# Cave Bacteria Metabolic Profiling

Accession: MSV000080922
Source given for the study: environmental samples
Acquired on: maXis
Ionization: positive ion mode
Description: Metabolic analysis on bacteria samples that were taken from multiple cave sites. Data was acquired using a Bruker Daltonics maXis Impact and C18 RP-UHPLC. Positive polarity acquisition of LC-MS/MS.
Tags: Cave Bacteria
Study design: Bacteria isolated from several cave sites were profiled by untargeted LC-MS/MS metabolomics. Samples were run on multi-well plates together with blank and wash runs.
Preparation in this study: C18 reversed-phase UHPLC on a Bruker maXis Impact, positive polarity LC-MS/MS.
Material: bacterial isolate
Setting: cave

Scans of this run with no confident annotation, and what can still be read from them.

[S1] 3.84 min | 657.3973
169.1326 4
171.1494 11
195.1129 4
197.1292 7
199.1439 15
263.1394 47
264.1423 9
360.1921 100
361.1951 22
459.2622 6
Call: [M+H]+ of C34H52N6O7; probably CC(C)C(N)C(=O)NC(C(=O)NC(C(=O)N1CCCC1C(=O)N1CCCC1C(=O)NC(Cc1ccccc1)C(=O)O)C(C)C)C(C)C or a near isomer. Class: Polypeptides. Estimated probability 0.71.
Possible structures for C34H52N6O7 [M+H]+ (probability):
  CC(C)C(N)C(=O)NC(C(=O)NC(C(=O)N1CCCC1C(=O)N1CCCC1C(=O)NC(Cc1ccccc1)C(=O)O)C(C)C)C(C)C 71%
  something else 29%
Peak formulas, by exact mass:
  169.1326 C9H17N2O+
  171.1494 C9H19N2O+
  195.1129 C10H15N2O2+
  197.1292 C10H17N2O2+
  199.1439 C10H19N2O2+
  263.1394 C14H19N2O3+
  459.2622 C24H35N4O5+ loss of C10H18N2O2

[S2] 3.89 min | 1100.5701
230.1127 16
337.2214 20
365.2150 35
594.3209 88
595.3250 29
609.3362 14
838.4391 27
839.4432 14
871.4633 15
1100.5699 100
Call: The ion is C55H78N11O13+. Class: Carboxylic acids and derivatives. Estimated probability 0.98.

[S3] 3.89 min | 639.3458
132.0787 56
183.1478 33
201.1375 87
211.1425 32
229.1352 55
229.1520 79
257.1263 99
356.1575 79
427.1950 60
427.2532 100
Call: C33H47N6O7+; most likely C33H46N6O7 as [M+H]+. No structure assigned. This scan alone may not settle the call. Estimated probability 0.82.
Peak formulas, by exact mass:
  201.1375 C13H17N2+
  229.1352 C14H17N2O+

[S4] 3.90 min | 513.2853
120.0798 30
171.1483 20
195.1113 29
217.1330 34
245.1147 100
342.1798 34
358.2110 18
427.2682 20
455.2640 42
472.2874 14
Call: Formula: undetermined. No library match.

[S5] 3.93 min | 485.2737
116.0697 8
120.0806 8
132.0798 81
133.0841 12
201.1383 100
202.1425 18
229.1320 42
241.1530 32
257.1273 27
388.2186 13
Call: Tentative composition C26H37N4O5+. Estimated probability 0.59.
Peak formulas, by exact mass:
  116.0697 C5H10NO2+
  120.0806 C8H10N+
  132.0798 C9H10N+
  201.1383 C13H17N2+

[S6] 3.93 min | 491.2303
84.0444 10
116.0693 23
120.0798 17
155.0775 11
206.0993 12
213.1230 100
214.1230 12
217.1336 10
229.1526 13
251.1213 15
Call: Low-mass fragments fit 116.0693 C5H10NO2+. Formula: undetermined. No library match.

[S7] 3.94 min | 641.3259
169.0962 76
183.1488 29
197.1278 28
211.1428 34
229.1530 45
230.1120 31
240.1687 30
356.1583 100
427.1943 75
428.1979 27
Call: C32H45N6O8+; most likely C32H44N6O8 as [M+H]+. No structure assigned. Estimated probability 0.80.
Possible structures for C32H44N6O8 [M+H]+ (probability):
  CC(NC(=O)C1CCCN1C(=O)C(Cc1ccccc1)NC(=O)C1CCC(=O)N1)C(=O)NC(C(=O)N1CCCC1C(=O)O)C(C)C (in silico) 10%
  something else 90%
Peak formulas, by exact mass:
  169.0962 C8H13N2O2+
  183.1488 C10H19N2O+
  197.1278 C10H17N2O2+
  229.1530 C11H21N2O3+

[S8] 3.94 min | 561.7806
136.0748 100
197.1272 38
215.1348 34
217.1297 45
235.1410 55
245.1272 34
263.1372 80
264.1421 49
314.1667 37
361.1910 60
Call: Formula: undetermined. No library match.

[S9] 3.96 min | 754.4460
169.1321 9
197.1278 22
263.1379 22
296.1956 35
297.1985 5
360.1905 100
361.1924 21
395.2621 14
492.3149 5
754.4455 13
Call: C39H60N7O8+; most likely C39H59N7O8 as [M+H]+. No structure assigned. Class: Polypeptides. Estimated probability 0.88.
Possible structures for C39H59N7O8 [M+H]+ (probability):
  CC(C)C(N)C(=O)N1CCCC1C(=O)NC(C(=O)NC(C(=O)N1CCCC1C(=O)N1CCCC1C(=O)NC(Cc1ccccc1)C(=O)O)C(C)C)C(C)C (in silico) 12%
  something else 88%
Peak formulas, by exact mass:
  197.1278 C10H17N2O2+
  754.4455 C39H60N7O8+ precursor

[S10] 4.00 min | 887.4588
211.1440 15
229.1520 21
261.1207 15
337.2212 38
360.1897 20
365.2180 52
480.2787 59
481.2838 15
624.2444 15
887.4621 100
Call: Tentative composition C46H63N8O10+. This scan alone may not settle the call. Estimated probability 0.71.
Possible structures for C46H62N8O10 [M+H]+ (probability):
  CCC(C)C(NC(=O)C1CCCN1C(=O)CNC(=O)C1CCCN1C(=O)C(Cc1ccccc1)NC(=O)C1CCCN1C(=O)C(N)Cc1ccc(O)cc1)C(=O)N1CCCC1C(=O)O 26%
  something else 74%

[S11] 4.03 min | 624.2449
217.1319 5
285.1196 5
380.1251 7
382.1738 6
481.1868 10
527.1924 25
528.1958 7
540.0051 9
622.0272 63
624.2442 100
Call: C29H39N5NaO7S+; most likely C29H39N5O7S as [M+Na]+. No structure assigned.

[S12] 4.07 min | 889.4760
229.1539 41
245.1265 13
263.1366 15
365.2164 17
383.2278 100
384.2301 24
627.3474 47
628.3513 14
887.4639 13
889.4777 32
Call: Tentatively CCC(C)C(NC(=O)C1CCCN1C(=O)CNC(=O)C1CCCN1C(=O)C(Cc1ccccc1)NC(=O)C1CCCN1C(=O)C(Cc1ccc(O)cc1)NC(=O)C(N)C(C)C)C(=O)O or a related isomer (C46H64N8O10, [M+H]+). Class: Carboxylic acids and derivatives. Estimated probability 0.51.
Possible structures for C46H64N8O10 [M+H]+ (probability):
  CCC(C)C(NC(=O)C1CCCN1C(=O)CNC(=O)C1CCCN1C(=O)C(Cc1ccccc1)NC(=O)C1CCCN1C(=O)C(Cc1ccc(O)cc1)NC(=O)C(N)C(C)C)C(=O)O 38%
  something else 62%

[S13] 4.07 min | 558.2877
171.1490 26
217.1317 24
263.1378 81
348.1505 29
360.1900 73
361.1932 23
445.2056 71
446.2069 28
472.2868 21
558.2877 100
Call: C26H41N5NaO7+; most likely C26H41N5O7 as [M+Na]+. No structure assigned. This scan alone may not settle the call. Estimated probability 0.90.
Peak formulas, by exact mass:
  171.1490 C9H19N2O+
  472.2868 C23H39N5NaO4+ loss of C3H2O3
  558.2877 C26H41N5NaO7+ precursor

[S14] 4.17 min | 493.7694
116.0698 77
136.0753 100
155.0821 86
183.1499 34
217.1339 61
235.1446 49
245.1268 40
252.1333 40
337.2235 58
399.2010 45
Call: Low-mass fragments fit 116.0698 C5H10NO2+. Formula: undetermined. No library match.

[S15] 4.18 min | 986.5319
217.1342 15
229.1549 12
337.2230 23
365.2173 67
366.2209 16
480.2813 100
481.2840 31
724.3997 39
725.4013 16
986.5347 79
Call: Tentatively CCC(C)C(NC(=O)C1CCCN1C(=O)CNC(=O)C1CCCN1C(=O)C(Cc1ccccc1)NC(=O)C1CCCN1C(=O)C(Cc1ccc(O)cc1)NC(=O)C(N)C(C)C)C(=O)N1CCCC1C(=O)O or a related isomer (C51H71N9O11, [M+H]+). Class: Carboxylic acids and derivatives. Estimated probability 0.52.
Possible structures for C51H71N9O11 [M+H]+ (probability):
  CCC(C)C(NC(=O)C1CCCN1C(=O)CNC(=O)C1CCCN1C(=O)C(Cc1ccccc1)NC(=O)C1CCCN1C(=O)C(Cc1ccc(O)cc1)NC(=O)C(N)C(C)C)C(=O)N1CCCC1C(=O)O 52%
  CC(C)CC(NC(=O)C1CCCN1C(=O)CNC(=O)C1CCCN1C(=O)C(Cc1ccccc1)NC(=O)C1CCCN1C(=O)C(Cc1ccc(O)cc1)NC(=O)C(N)C(C)C)C(=O)N1CCCC1C(=O)O (in silico) 3%
  something else 45%
Peak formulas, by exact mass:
  217.1342 C13H17N2O+
  229.1549 C11H21N2O3+
  986.5347 C51H72N9O11+ precursor

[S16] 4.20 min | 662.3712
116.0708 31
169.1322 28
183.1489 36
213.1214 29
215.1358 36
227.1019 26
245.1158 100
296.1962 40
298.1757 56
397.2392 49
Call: Low-mass fragments fit 116.0708 C5H10NO2+. Formula: undetermined. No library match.

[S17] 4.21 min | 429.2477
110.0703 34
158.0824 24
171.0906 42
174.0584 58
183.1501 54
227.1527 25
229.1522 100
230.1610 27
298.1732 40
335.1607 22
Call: C23H33N4O4+; most likely C23H32N4O4 as [M+H]+. No structure assigned. This scan alone may not settle the call. Estimated probability 0.79.
Peak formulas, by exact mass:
  110.0703 C5H8N3+
  158.0824 C7H12NO3+
  171.0906 C11H11N2+
  183.1501 C10H19N2O+
  229.1522 C11H21N2O3+
  298.1732 C14H24N3O4+ loss of C9H9N

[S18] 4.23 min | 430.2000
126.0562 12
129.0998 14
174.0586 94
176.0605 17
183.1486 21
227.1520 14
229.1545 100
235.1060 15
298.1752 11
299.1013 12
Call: Tentative composition C19H32N3O6S+. Class: Carboxylic acids and derivatives. This scan alone may not settle the call. Estimated probability 0.72.
Peak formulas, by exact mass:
  126.0562 C6H8NO2+
  174.0586 C7H12NO2S+
  183.1486 C10H19N2O+
  229.1545 C11H21N2O3+
  235.1060 C12H15N2O3+ loss of C7H17NO3S
  298.1752 C14H24N3O4+ loss of C5H8O2S

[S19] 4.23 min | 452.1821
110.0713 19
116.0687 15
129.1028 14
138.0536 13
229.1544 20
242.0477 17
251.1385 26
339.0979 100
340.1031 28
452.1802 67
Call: Tentative composition C19H31N3NaO6S+. Another ion of the same compound would help confirm this. Estimated probability 0.57.
Peak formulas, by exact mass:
  110.0713 C5H8N3+
  129.1028 C6H13N2O+
  452.1802 C19H31N3NaO6S+ precursor

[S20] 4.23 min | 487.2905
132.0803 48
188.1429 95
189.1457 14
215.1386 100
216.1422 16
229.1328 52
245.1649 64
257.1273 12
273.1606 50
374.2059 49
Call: C26H39N4O5+; most likely C26H38N4O5 as [M+H]+. No structure assigned. Estimated probability 0.77.
Peak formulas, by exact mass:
  132.0803 C9H10N+
  188.1429 C13H18N+
  215.1386 C10H19N2O3+
  229.1328 C14H17N2O+
  245.1649 C15H21N2O+
  273.1606 C16H21N2O2+
  374.2059 C20H28N3O4+ loss of C6H11NO

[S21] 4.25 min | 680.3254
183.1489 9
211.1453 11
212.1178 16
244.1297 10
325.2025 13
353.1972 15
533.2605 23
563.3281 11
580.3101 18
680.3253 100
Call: C33H47N5NaO9+; most likely C33H47N5O9 as [M+Na]+. No structure assigned. Another ion of the same compound would help confirm this. Estimated probability 0.73.

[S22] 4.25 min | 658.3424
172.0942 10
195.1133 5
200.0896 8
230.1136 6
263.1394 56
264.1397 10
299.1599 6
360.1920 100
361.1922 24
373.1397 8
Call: C33H48N5O9+; most likely C33H47N5O9 as [M+H]+. No structure assigned. Estimated probability 0.77.
Peak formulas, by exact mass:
  195.1133 C10H15N2O2+
  230.1136 C9H16N3O4+
  263.1394 C14H19N2O3+
  264.1397 C18H18NO+

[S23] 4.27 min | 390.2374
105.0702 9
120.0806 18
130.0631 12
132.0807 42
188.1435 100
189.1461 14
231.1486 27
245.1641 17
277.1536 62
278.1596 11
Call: Tentative composition C21H32N3O4+. Estimated probability 0.78.
Peak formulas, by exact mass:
  105.0702 C8H9+
  120.0806 C8H10N+
  132.0807 C9H10N+
  188.1435 C13H18N+
  231.1486 C14H19N2O+ loss of C7H13NO3
  245.1641 C15H21N2O+ loss of C6H11NO3
  277.1536 C15H21N2O3+ loss of C6H11NO

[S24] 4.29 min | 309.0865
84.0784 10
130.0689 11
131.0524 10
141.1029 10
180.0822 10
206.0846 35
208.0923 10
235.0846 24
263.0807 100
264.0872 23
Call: [M+H]+ of C17H12N2O4, probably Flazin, O=C(O)c1cc2c([nH]c3ccccc32)c(-c2ccc(CO)o2)n1. Class: Harmala alkaloids. This scan alone may not settle the call. Estimated probability 0.76.
Possible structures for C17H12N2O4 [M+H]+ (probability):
  Flazin, O=C(O)c1cc2c([nH]c3ccccc32)c(-c2ccc(CO)o2)n1 76%
  something else 24%
Peak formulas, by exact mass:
  180.0822 C13H10N+ loss of C4H3NO4
  263.0807 C16H11N2O2+ loss of CH2O2

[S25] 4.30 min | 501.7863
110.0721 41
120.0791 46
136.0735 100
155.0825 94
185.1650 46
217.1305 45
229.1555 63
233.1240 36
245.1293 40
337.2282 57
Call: Formula: undetermined. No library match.

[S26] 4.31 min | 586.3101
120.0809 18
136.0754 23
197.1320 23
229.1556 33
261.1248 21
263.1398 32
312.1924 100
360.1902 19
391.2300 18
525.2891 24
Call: C26H44N5O10+; most likely C26H43N5O10 as [M+H]+. No structure assigned. This scan alone may not settle the call. Estimated probability 0.71.
Peak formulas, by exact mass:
  120.0809 C8H10N+
  136.0754 C8H10NO+
  197.1320 C15H17+
  229.1556 C11H21N2O3+
  263.1398 C14H19N2O3+
  525.2891 C25H41N4O8+ loss of CH3NO2

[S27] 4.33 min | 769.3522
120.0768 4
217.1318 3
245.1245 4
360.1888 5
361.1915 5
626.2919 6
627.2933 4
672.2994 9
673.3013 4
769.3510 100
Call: C39H50N6NaO9+; most likely C39H50N6O9 as [M+Na]+. No structure assigned. Class: Polypeptides. Another ion of the same compound would help confirm this. Estimated probability 0.88.

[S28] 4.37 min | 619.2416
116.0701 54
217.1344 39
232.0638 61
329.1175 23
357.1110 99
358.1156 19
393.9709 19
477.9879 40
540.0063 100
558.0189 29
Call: C29H39N4O9S+; most likely C29H38N4O9S as [M+H]+. No structure assigned. Estimated probability 0.76.
Peak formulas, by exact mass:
  116.0701 C5H10NO2+
  217.1344 C13H17N2O+

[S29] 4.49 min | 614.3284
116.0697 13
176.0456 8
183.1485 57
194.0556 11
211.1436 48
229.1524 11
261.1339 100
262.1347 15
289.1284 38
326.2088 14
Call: Tentative composition C30H44N7O7+. Estimated probability 0.57.
Peak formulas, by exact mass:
  176.0456 C8H6N3O2+
  183.1485 C10H19N2O+
  194.0556 C8H8N3O3+
  211.1436 C11H19N2O2+
  229.1524 C11H21N2O3+

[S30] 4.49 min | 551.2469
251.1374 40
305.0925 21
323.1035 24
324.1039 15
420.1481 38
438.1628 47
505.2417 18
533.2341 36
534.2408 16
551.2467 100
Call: C27H36N4NaO7+; most likely C27H36N4O7 as [M+Na]+. No structure assigned. This scan alone may not settle the call. Estimated probability 0.78.
Peak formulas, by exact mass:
  324.1039 C13H19NNaO7+
  420.1481 C24H22NO6+ loss of C3H14N3NaO
  505.2417 C26H34N4NaO5+ loss of CH2O2
  533.2341 C27H34N4NaO6+ loss of H2O
  551.2467 C27H36N4NaO7+ precursor

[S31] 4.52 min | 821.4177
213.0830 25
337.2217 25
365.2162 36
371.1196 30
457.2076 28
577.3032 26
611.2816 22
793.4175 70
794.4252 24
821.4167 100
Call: C41H57N8O10+; most likely C41H56N8O10 as [M+H]+. No structure assigned. Estimated probability 0.76.

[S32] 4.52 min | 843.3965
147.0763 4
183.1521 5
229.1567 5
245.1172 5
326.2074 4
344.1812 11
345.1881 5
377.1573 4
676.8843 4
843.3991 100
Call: C41H56N8NaO10+; most likely C41H56N8O10 as [M+Na]+. No structure assigned. Another ion of the same compound would help confirm this. Estimated probability 0.74.

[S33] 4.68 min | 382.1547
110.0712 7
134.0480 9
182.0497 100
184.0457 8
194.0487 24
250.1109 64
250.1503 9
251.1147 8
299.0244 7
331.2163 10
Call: Tentatively CSc1nc(NCC=C(C)C)c2ncn(C3OC(CO)C(O)C3O)c2n1 (C16H23N5O4S, [M+H]+). Class: Purine nucleosides. Estimated probability 0.69.
Possible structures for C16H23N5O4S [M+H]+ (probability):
  CSc1nc(NCC=C(C)C)c2ncn(C3OC(CO)C(O)C3O)c2n1 69%
  something else 31%
Peak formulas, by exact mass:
  110.0712 C5H8N3+
  184.0457 C5H6N5O3+ loss of C11H18OS

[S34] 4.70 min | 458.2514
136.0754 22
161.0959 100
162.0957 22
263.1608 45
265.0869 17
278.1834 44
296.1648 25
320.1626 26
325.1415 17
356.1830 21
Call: C26H36NO6+; most likely C26H35NO6 as [M+H]+. No structure assigned. This scan alone may not settle the call. Estimated probability 0.86.
Peak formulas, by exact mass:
  136.0754 C8H10NO+
  161.0959 C11H13O+
  296.1648 C19H22NO2+ loss of C7H14O4
  325.1415 C20H21O4+ loss of C6H15NO2
  356.1830 C21H26NO4+ loss of C5H10O2
